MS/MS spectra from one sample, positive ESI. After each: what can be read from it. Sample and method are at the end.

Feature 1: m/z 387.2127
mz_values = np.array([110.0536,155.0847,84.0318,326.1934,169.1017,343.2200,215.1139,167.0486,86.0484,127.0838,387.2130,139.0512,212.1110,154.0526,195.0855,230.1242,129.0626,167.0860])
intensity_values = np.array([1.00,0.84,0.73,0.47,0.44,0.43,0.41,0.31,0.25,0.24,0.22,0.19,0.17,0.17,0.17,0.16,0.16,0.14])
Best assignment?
Precursor loses CO2 to 343.2200. By mass alone: 169.1017 C13H13+. No formula scored well. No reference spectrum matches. Observed at 1.1 min.

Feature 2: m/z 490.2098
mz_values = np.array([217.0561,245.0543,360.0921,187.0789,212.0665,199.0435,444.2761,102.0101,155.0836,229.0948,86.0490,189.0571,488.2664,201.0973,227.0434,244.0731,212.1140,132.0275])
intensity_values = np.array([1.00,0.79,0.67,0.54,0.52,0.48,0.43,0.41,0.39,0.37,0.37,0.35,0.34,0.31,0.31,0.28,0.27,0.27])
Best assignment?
No formula scored well. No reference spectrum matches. Observed at 1.1 min.

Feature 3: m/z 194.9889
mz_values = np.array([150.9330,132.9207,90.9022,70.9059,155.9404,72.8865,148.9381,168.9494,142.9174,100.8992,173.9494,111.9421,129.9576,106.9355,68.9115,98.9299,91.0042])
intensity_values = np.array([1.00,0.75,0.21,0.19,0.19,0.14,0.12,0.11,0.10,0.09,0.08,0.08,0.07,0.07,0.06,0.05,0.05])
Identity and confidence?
Reads as inorganic or metal-containing ion. (p = 0.80). Observed at 1.2 min.

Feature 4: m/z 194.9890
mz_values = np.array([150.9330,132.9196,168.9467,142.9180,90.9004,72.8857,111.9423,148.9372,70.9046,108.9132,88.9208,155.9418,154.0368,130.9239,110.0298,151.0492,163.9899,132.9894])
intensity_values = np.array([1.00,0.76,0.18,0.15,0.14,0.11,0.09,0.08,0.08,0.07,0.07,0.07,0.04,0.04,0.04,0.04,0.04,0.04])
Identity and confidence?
Reads as inorganic or metal-containing ion. (p = 0.80). Observed at 1.3 min.

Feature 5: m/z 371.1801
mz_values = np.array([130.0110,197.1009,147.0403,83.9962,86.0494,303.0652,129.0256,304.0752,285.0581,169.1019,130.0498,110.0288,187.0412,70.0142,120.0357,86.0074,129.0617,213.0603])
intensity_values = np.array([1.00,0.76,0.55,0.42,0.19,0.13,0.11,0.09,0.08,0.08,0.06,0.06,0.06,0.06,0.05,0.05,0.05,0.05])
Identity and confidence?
By mass alone: 169.1019 C13H13+, 130.0498 C5H8NO3+. No formula scored well. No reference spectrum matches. Observed at 1.3 min.

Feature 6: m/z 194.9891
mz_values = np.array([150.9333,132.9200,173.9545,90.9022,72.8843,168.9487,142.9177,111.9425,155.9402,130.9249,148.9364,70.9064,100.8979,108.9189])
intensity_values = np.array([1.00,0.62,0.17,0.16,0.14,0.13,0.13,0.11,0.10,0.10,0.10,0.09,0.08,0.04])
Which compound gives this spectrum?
Reads as inorganic or metal-containing ion. (p = 0.80). Observed at 1.4 min.

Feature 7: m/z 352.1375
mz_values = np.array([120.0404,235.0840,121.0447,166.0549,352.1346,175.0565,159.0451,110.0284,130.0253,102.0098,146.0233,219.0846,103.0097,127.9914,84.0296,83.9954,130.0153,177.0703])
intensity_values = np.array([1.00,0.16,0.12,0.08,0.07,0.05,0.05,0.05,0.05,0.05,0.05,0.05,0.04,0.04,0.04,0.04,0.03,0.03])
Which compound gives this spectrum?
Formula candidates: C13H26N3O4S2+ (90% of fragment height). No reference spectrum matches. Observed at 1.4 min.

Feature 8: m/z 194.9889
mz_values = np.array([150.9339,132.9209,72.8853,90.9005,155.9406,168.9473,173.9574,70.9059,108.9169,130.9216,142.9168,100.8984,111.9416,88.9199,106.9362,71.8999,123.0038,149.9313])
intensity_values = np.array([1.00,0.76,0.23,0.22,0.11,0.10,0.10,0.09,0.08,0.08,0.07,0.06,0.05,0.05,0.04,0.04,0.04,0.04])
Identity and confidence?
Reads as inorganic or metal-containing ion. (p = 0.80). Observed at 1.5 min.

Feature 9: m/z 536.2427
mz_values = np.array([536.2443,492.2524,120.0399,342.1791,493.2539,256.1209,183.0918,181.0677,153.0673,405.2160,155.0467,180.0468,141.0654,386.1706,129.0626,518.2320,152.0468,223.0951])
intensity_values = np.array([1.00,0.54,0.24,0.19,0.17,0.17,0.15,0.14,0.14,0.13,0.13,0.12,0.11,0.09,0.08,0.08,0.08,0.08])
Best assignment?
Precursor loses H2O to 518.2320, CO2 to 492.2524. No formula scored well. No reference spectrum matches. Observed at 1.5 min.

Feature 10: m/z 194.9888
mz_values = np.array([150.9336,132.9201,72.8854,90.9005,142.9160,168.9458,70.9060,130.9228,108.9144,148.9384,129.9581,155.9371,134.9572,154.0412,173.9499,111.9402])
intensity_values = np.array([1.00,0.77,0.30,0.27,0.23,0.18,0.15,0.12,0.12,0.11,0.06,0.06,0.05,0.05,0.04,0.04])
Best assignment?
Reads as inorganic or metal-containing ion. (p = 0.80). Observed at 1.5 min.

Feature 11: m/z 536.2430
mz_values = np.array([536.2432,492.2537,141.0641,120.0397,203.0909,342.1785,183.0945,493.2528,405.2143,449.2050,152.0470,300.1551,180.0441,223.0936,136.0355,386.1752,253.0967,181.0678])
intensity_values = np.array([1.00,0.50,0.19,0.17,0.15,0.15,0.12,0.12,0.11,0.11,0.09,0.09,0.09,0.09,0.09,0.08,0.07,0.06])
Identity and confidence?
Precursor loses CO2 to 492.2537. No formula scored well. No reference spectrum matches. Observed at 1.5 min.

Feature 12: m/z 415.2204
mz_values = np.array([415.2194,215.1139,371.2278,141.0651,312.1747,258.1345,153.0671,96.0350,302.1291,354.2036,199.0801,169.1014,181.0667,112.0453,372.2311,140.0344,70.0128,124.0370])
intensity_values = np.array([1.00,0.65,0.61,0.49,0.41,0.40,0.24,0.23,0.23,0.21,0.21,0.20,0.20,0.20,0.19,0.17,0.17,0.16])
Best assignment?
Precursor loses CO2 to 371.2278. By mass alone: 169.1014 C13H13+, 140.0344 C6H6NO3+. No formula scored well. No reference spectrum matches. Observed at 1.6 min.

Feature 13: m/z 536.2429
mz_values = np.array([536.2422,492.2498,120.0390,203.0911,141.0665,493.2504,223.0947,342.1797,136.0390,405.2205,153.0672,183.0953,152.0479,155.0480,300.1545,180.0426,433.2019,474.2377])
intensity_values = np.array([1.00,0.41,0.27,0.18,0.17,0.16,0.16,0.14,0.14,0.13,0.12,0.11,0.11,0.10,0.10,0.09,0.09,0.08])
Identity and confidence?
Precursor loses CO2 to 492.2498. Formula candidates: C26H38N3O7S+ (91% of fragment height). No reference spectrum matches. Observed at 1.6 min.

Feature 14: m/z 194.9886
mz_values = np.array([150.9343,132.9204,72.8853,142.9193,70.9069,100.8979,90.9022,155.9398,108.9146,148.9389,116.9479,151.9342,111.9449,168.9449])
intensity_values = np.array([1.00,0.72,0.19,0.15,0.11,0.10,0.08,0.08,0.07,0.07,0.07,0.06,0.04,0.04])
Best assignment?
Reads as inorganic or metal-containing ion. (p = 0.80). Observed at 1.6 min.

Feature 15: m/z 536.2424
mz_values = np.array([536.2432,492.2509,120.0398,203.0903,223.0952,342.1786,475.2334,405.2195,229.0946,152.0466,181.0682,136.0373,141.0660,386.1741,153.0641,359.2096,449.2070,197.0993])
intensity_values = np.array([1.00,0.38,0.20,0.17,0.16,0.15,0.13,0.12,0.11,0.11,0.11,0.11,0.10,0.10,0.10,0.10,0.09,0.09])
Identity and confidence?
Precursor loses CO2 to 492.2509. No formula scored well. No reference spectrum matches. Observed at 1.6 min.

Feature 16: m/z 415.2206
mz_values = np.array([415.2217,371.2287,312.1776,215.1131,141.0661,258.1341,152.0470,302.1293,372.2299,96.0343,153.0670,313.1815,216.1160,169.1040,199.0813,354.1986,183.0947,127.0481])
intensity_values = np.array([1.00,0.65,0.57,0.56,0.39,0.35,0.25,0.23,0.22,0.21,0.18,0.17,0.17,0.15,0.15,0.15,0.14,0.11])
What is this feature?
Precursor loses CO2 to 371.2287. No formula scored well. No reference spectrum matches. Observed at 1.6 min.

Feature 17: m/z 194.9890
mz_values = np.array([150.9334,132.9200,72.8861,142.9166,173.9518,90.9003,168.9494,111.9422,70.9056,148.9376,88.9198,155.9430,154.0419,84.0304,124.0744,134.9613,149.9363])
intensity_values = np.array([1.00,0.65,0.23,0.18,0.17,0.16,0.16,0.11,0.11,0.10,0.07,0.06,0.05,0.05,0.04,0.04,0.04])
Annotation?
Reads as inorganic or metal-containing ion. (p = 0.80). Observed at 1.6 min.

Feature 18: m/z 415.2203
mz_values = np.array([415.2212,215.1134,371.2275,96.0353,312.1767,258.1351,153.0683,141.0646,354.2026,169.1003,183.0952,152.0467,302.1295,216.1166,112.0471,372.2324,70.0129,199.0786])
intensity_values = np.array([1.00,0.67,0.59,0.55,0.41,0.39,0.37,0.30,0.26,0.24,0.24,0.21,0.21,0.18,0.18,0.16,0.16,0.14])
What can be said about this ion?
Precursor loses CO2 to 371.2275. No formula scored well. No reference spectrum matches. Observed at 1.7 min.

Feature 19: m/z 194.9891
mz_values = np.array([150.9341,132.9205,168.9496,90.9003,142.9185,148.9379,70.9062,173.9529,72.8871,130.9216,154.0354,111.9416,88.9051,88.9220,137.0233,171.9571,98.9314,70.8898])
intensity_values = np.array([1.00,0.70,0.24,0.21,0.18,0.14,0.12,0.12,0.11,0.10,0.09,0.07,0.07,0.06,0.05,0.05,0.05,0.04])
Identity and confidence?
Reads as inorganic or metal-containing ion. (p = 0.80). Observed at 1.7 min.

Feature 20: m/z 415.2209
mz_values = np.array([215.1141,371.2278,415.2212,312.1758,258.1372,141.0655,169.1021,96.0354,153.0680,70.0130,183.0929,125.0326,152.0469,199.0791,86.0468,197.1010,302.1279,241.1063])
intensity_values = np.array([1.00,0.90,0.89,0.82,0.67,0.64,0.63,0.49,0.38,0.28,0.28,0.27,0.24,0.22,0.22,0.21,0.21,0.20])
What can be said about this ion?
Precursor loses CO2 to 371.2278. By mass alone: 169.1021 C13H13+. No formula scored well. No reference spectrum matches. Observed at 1.7 min.

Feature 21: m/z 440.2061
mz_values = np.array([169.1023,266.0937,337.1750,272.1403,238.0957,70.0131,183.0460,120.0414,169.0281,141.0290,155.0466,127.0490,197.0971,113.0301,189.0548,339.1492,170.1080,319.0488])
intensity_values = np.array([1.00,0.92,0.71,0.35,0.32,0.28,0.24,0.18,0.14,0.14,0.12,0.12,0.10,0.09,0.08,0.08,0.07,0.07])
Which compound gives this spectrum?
By mass alone: 169.1023 C13H13+. No formula scored well. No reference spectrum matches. Observed at 2.0 min.

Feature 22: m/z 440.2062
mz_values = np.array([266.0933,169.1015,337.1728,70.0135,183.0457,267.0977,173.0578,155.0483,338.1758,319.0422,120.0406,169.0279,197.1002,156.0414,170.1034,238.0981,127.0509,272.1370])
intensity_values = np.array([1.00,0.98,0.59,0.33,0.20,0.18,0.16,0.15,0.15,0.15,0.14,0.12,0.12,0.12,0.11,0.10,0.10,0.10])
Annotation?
By mass alone: 169.1015 C13H13+. No formula scored well. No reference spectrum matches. Observed at 2.1 min.

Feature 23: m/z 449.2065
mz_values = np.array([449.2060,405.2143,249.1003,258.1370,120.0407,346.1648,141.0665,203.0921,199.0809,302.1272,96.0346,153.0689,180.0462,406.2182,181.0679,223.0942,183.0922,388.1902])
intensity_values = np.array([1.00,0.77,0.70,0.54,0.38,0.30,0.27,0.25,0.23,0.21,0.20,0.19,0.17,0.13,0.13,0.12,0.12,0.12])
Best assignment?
Precursor loses CO2 to 405.2143. Formula candidates: C18H33N4O7S+ (92% of fragment height). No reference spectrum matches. Observed at 2.1 min.

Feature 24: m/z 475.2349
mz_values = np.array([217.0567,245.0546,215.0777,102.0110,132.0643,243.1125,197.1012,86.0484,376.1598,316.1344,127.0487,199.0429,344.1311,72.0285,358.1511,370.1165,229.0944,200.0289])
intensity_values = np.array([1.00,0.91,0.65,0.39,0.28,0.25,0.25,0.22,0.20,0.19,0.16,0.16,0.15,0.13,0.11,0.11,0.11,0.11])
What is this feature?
By mass alone: 132.0643 C5H10NO3+. No formula scored well. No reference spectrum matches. Observed at 2.2 min.

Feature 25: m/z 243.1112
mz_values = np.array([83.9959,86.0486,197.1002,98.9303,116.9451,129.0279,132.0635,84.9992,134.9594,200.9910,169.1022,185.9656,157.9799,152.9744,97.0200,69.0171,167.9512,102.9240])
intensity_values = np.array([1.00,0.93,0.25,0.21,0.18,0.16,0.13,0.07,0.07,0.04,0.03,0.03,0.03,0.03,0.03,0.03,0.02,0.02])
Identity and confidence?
Formula candidates: C7H20N2O5P+ (35% of fragment height). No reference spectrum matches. Observed at 2.2 min.

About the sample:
Organism: Photobacterium galatheae
Acquired on: impact HD
Study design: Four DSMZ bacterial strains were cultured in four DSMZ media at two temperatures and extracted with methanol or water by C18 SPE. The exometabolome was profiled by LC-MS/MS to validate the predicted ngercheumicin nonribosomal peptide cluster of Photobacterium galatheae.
Sample: setting: growth temperature 30 C; strain: DSM 100496; medium: DSMZ medium 1; extract: water
Data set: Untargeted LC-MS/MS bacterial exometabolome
Keywords: Natural products
Accession: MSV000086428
